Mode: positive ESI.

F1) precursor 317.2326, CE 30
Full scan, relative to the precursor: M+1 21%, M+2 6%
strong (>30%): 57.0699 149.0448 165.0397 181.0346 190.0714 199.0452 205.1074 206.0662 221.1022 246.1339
Small ions: 149.0448 C5H9O5+, 57.0699 C4H9+. No formula scored well. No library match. Retention time: 7.0 min.

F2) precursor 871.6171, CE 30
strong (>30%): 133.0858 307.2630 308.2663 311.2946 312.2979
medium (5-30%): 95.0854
Small ions: 133.0858 C6H13O3+, 95.0854 C7H11+. Often a marker: 133.0858 (polyethylene glycol unit); isomers are possible. No formula scored well. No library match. The spectrum may be mixed. Retention time: 7.0 min.

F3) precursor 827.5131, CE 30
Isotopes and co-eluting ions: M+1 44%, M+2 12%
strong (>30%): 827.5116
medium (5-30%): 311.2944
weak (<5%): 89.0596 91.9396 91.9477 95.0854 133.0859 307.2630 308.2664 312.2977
Likely formula C42H76O14 ([M+Na]+, ion C42H76NaO14+). Another ion of the same compound would help confirm this. Estimated probability 0.72. Retention time: 7.0 min.
Peak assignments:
  89.0596 C4H9O2+
  95.0854 C7H11+
  133.0859 C6H13O3+
  307.2630 C20H35O2+
  311.2944 C20H39O2+
  827.5116 precursor

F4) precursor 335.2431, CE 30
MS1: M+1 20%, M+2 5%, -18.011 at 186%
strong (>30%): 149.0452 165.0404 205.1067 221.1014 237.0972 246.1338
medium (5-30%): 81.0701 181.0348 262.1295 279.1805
Losses from the precursor: C4H8 to 279.1805. Small ions: 165.0404 C6H5N4O2+, 81.0701 C6H9+. No formula scored well. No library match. Retention time: 7.0 min.

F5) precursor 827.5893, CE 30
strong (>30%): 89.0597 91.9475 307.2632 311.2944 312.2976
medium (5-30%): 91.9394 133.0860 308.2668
Best ion formula, uncertain: C42H84NO14+. The selected precursor is its M+1 isotope peak. The spectrum may be mixed. Retention time: 7.0 min.

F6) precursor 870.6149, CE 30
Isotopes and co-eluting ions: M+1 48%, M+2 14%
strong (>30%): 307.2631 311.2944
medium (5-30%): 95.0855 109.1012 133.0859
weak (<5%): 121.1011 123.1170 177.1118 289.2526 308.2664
Small ions: 133.0859 C6H13O3+, 109.1012 C8H13+, 95.0855 C7H11+. Often a marker: 133.0859 (polyethylene glycol unit); isomers are possible. No formula scored well. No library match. Retention time: 7.0 min.

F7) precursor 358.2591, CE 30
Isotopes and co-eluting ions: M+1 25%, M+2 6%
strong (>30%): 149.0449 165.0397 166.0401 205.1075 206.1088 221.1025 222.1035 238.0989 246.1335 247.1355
No formula scored well. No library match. Retention time: 7.0 min.

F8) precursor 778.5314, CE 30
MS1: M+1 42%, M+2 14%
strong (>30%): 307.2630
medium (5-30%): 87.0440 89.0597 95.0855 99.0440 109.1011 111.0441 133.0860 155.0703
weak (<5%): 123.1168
Best ion formula, uncertain: C40H76NO13+. Estimated probability 0.69. Retention time: 7.0 min.
Peak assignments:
  87.0440 C4H7O2+
  89.0597 C4H9O2+
  95.0855 C7H11+
  99.0440 C5H7O2+
  109.1011 C8H13+
  111.0441 C6H7O2+
  133.0860 C6H13O3+
  155.0703 C8H11O3+
  307.2630 C20H35O2+

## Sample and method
Sample origin: Lacticaseibacillus casei
Mass spectrometer: Thermo Orbitrap Exploris 120
Genotype: wild type
Material: bacterial cells
Method: positive ion mode, reversed phase
Dose: 1.5 mM
Treatment: hydrogen peroxide oxidative stress
Time: 2 hours
Medium: MRS
Study: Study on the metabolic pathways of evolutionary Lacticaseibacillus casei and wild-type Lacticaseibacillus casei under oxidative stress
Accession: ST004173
